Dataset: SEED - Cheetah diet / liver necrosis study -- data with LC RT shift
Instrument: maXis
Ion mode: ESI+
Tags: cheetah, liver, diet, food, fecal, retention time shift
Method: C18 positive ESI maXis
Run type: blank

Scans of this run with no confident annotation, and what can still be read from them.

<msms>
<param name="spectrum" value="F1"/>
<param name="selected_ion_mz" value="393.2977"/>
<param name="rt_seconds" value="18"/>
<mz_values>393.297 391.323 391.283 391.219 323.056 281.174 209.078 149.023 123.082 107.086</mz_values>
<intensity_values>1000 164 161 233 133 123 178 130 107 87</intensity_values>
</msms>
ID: Formula: undetermined. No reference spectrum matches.

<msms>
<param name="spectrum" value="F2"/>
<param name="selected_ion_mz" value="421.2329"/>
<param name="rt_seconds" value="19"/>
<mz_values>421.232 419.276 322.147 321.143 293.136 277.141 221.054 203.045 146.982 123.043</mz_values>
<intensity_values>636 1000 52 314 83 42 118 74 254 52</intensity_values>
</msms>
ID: The ion is C18H39NaO7P+.

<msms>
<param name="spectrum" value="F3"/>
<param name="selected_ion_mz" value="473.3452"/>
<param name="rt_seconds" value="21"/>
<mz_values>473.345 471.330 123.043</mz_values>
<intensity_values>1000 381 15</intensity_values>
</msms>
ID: Formula: undetermined. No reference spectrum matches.
